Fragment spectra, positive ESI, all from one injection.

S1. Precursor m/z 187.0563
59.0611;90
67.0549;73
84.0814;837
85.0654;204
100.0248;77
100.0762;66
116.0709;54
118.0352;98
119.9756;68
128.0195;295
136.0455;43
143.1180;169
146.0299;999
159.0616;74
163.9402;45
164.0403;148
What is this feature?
Likely magnesium adduct ion: MgC5H11N2O4+. A better scan would help confirm this. (p = 0.77). It comes off at 3.9 min.

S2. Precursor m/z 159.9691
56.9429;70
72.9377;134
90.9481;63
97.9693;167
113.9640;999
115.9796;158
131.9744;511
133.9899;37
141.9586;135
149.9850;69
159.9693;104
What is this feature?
Likely inorganic or metal-containing ion. (p = 0.80). It comes off at 3.9 min.

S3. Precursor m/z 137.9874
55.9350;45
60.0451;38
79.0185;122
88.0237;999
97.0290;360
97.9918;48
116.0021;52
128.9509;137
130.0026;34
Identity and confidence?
Likely inorganic or metal-containing ion. A better scan would help confirm this. (p = 0.78). It comes off at 3.9 min.

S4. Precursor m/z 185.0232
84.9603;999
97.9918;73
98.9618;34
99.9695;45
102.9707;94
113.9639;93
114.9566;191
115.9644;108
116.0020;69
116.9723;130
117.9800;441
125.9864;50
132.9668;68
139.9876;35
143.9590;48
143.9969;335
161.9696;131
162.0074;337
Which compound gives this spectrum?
Likely inorganic or metal-containing ion. (p = 0.80). It comes off at 3.9 min.

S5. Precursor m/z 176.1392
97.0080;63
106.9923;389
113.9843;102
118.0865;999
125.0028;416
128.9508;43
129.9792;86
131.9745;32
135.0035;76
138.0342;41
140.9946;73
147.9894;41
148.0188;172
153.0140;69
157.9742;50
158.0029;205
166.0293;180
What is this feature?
Tentative composition C7H18N3O2+. Another ion of the same compound would help confirm this. Much of the strong signal is not assigned to this ion. It comes off at 3.9 min.

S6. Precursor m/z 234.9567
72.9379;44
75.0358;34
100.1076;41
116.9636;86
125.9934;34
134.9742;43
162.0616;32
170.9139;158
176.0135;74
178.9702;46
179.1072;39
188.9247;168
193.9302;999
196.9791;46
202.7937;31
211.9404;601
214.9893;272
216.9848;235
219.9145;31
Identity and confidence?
Likely inorganic or metal-containing ion. (p = 0.80). It comes off at 3.9 min.

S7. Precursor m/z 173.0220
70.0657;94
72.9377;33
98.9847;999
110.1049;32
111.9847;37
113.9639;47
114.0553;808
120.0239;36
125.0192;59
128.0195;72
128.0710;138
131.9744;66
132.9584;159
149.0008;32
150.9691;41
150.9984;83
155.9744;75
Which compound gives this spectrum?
Likely formula C3H9O6P ([M+H]+, ion C3H10O6P+). Much of the strong signal is not assigned to this ion. It comes off at 3.9 min.

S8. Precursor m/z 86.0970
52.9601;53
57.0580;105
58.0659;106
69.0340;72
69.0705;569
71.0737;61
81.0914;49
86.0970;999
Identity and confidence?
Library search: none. Formula: undetermined. Mass differences fit NH3 to 69.0705, C2H4 to 58.0659. Small ions: 69.0705 C5H9+. It comes off at 3.9 min.

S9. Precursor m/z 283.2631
55.0549;60 (C4H7+)
57.0706;46 (C4H9+)
67.0548;51 (C5H7+)
69.0705;121 (C5H9+)
71.0860;68 (C5H11+)
81.0705;195 (C6H9+)
83.0861;62 (C6H11+)
85.1015;53 (C6H13+)
93.0701;51 (C7H9+)
95.0859;186 (C7H11+)
97.1016;100 (C7H13+)
109.1014;117 (C8H13+)
120.9663;291
121.1013;79 (C9H13+)
123.1169;84 (C9H15+)
135.1165;70 (C10H15+)
136.0759;47
166.0376;57
167.0315;58
185.0423;214
203.0520;92
209.9449;64
228.9872;44
246.9980;93
247.2424;66 (C18H31+)
265.0083;265
265.2522;70
283.2630;999 (C18H35O2+ (precursor))
Which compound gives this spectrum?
Tentative composition C18H35O2+. (p = 0.86). It comes off at 3.9 min.

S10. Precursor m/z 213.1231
53.0724;44
58.9414;46
64.9996;47
70.0658;999 (C4H8N+)
75.0120;40
80.0023;40
81.0703;66 (C6H9+)
84.9604;105
93.0426;55
95.0860;78 (C7H11+)
96.8535;43
107.0860;54 (C8H11+)
116.0709;227 (C5H10NO2+)
125.9864;76
135.1165;78
139.0750;47 (C8H11O2+)
156.9750;75
194.9900;169
195.1380;56
213.1234;834 (C10H17N2O3+ (precursor))
Best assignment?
Likely formula C10H16N2O3 ([M+H]+, ion C10H17N2O3+). Class: Carboxylic acids and derivatives. (p = 0.88). It comes off at 3.9 min.
Structure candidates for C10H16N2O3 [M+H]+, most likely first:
  Pro-Pro, O=C(O)C1CCCN1C(=O)C1CCCN1 55%
  other 45%

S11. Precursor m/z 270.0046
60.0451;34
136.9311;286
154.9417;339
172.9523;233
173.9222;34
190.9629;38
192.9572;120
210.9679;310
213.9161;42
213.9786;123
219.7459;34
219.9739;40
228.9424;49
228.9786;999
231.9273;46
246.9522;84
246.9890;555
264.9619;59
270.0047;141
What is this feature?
Likely inorganic or metal-containing ion. (p = 0.80). It comes off at 3.9 min.

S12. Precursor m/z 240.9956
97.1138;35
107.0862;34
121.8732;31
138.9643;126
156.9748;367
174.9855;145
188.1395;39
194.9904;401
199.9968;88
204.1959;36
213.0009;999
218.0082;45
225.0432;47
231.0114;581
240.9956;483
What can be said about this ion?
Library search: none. Formula: undetermined. Mass differences fit CO to 213.0009, CH2O2 to 194.9904. It comes off at 3.9 min.

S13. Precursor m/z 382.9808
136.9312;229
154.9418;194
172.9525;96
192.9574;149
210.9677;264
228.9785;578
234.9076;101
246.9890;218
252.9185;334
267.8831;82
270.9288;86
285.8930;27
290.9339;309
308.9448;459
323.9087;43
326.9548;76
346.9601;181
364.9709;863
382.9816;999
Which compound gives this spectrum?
Likely inorganic or metal-containing ion. (p = 0.80). It comes off at 3.9 min.

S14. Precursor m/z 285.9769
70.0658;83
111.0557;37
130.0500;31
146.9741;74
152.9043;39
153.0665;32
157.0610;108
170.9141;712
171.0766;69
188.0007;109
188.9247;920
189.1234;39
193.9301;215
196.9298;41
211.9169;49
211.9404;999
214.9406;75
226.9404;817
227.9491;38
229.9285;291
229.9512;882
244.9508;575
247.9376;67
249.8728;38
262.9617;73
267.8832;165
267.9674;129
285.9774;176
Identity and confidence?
Likely inorganic or metal-containing ion. (p = 0.80). It comes off at 3.9 min.

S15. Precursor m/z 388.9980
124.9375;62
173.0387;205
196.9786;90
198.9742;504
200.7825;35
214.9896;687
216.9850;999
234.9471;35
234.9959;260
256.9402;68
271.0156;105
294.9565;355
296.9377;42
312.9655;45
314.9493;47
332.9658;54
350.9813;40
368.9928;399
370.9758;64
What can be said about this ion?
Likely inorganic or metal-containing ion. (p = 0.80). It comes off at 3.9 min.

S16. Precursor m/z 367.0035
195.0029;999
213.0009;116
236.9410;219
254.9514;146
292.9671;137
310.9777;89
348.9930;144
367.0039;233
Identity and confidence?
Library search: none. Candidate ion formulas, none certain: C9H13NaO12P+, score 0.66. Top candidate: [M+Na]+ of C9H13O12P. Assuming C9H13NaO12P+: fragments: 348.9930 C9H11NaO11P+, 310.9777 C6H9NaO11P+, 292.9671 C6H7NaO10P+, 254.9514 C3H5NaO10P+, 236.9410 C3H3NaO9P+, 213.0009 C6H6NaO7+, 195.0029 C3H9NaO6P+. Mass differences fit H2O to 348.9930. It comes off at 4.0 min.

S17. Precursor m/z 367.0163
195.0029;999 (C3H9NaO6P+)
213.0009;122
236.9410;188
254.9514;133
274.9567;34
292.9671;134
310.9776;97
348.9934;169
What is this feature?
Tentative composition C6H18NaO12P2+. (p = 0.51). It comes off at 4.0 min.

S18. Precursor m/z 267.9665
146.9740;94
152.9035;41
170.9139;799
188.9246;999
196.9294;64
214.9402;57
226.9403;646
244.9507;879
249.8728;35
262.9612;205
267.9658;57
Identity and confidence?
Likely inorganic or metal-containing ion. (p = 0.80). It comes off at 4.0 min.

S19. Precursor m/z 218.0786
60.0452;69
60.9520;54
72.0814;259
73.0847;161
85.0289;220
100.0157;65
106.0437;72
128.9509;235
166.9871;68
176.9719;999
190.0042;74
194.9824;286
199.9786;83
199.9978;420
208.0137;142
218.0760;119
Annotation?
Tentative composition C10H13NNaO3+. Another ion of the same compound would help confirm this. Much of the strong signal is not assigned to this ion. It comes off at 4.0 min.

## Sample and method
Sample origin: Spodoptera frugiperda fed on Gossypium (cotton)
Instrument: Q Exactive
Preparation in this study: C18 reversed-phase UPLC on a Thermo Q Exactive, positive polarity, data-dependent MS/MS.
Sample: method: C18 reversed phase UPLC, positive mode, Q Exactive; material: larval midgut content
Study: Massive Cotton pos gutcontent faeces
